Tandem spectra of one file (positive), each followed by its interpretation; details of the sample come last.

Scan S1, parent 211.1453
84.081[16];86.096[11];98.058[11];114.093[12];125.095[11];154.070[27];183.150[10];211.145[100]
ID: Best ion formula, uncertain: C11H19N2O2+. Likely class: Carboxylic acids and derivatives. Confidence 0.69. Observed at 6.5 min.
Peak assignments: 84.081 C5H10N+; 86.096 C5H12N+; 98.058 C5H8NO+; 125.095 C8H13O+ (C3H6N2O lost); 183.150 C10H19N2O+ (CO lost); 211.145 precursor

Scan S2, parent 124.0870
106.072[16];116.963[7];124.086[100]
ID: Composition C6H10N3+; not identified further. This scan alone may not settle the call. Observed at 6.6 min.

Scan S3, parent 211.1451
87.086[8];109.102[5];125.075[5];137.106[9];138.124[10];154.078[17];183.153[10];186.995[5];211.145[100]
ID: Best ion formula, uncertain: C11H19N2O2+. Observed at 7.0 min.

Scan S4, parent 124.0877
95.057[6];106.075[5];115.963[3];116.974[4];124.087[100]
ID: Composition C6H10N3+; not identified further. This scan alone may not settle the call. Observed at 7.1 min.

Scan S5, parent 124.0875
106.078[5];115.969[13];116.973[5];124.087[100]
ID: Best ion formula, uncertain: C6H10N3+. Observed at 7.1 min.

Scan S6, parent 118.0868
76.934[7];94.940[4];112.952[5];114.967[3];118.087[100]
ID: Best ion formula, uncertain: C5H12NO2+. Observed at 7.3 min.

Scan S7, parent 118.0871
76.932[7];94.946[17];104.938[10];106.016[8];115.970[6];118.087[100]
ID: Best ion formula, uncertain: C5H12NO2+. This scan alone may not settle the call. Observed at 7.5 min.

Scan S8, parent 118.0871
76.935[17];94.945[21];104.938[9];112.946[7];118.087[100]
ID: Composition C5H12NO2+; not identified further. This scan alone may not settle the call. Observed at 7.6 min.

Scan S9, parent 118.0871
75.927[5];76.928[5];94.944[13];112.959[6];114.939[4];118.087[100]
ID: Best ion formula, uncertain: C5H12NO2+. Observed at 7.7 min.

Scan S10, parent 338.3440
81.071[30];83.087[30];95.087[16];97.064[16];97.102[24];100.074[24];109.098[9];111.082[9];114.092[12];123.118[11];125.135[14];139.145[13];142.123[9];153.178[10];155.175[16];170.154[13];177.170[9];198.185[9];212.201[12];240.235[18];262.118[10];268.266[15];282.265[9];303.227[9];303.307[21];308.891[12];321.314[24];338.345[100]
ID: Losses from the precursor: NH3 to 321.314, H2O + NH3 to 303.307. Low-mass fragments fit 114.092 C6H12NO+, 97.102 C7H13+, 95.087 C7H11+, 81.071 C6H9+. Observed at 7.8 min.

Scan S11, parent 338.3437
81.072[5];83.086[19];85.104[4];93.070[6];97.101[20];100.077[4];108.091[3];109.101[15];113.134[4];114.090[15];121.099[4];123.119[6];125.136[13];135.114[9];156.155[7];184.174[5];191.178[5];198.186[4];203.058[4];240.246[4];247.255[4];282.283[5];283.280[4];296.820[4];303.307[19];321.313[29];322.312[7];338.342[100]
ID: Probably FA 22:1 amide, C22H43NO, as [M+H]+. Confidence 0.75. Observed at 7.8 min.
Peak assignments: 83.086 C6H11+; 93.070 C7H9+; 97.101 C7H13+; 100.077 C5H10NO+; 109.101 C8H13+; 113.134 C8H17+; 114.090 C6H12NO+; 121.099 C9H13+; 198.186 C12H24NO+; 303.307 C22H39+ (H2O + NH3 lost); 321.313 C22H41O+ (NH3 lost); 322.312 C21H40NO+ (CH4 lost); 338.342 precursor

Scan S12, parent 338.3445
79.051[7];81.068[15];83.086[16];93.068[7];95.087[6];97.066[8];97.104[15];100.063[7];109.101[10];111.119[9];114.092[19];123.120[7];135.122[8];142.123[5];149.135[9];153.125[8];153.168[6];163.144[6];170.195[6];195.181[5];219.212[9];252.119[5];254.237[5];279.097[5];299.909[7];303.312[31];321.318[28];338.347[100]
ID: Losses from the precursor: NH3 to 321.318. Low-mass fragments fit 114.092 C6H12NO+, 83.086 C6H11+. Observed at 7.9 min.

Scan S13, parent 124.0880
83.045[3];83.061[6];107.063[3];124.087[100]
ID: Best ion formula, uncertain: C6H10N3+. Observed at 8.2 min.

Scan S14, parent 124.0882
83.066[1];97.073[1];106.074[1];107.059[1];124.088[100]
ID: Composition C6H10N3+; not identified further. This scan alone may not settle the call. Observed at 8.3 min.

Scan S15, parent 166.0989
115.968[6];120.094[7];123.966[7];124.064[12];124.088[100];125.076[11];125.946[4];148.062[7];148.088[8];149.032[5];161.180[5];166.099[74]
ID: Best ion formula, uncertain: C8H12N3O+. This scan alone may not settle the call. Observed at 8.6 min.

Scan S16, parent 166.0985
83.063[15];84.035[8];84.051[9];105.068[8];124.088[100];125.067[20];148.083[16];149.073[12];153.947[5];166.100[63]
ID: Losses from the precursor: NH3 to 149.073, C2H2O to 124.088. Tentative formulas, best first: C8H12N3O+ (35% of fragment height). Observed at 8.6 min.

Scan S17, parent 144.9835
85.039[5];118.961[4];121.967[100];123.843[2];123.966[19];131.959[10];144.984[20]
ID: Likely inorganic or metal-containing ion. This scan alone may not settle the call. Confidence 0.75. Observed at 8.8 min.

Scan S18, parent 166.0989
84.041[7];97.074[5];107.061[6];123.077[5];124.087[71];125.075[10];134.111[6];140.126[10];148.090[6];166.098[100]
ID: Likely formula C8H11N3O ([M+H]+, ion C8H12N3O+). This scan alone may not settle the call. Confidence 0.84. Observed at 9.1 min.
Structure candidates for C8H11N3O [M+H]+, most likely first: 0.06 CC(=O)Nc1cnc(C)nc1C (in silico); 0.05 N-(2,5-dimethylpyrimidin-4-yl)acetamide, CC(=O)Nc1nc(C)ncc1C (in silico); 0.05 N-(4,6-dimethylpyrimidin-2-yl)acetamide, CC(=O)Nc1nc(C)cc(C)n1; 0.05 1-(4,6-dimethyl-1,3,5-triazin-2-yl)propan-2-one, CC(=O)Cc1nc(C)nc(C)n1; 0.79 other
Peak assignments: 107.061 C6H7N2+ (C2H5NO lost); 124.087 C6H10N3+ (C2H2O lost); 166.098 precursor

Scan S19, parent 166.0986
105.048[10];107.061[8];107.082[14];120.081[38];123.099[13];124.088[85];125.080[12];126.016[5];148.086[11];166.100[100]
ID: Losses from the precursor: H2O to 148.086, C2H2O to 124.088. Low-mass fragments fit 120.081 C8H10N+. Tentative formulas, best first: C8H12N3O+ (57% of fragment height). Observed at 9.2 min.

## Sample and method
Organism listed for the study: Escherichia coli
Acquired on: maXis 4G
Material: culture supernatant
Extract: solid-phase extraction, methanol eluate
Medium: tryptic soy broth
Title: AMG Bloom Attack
MassIVE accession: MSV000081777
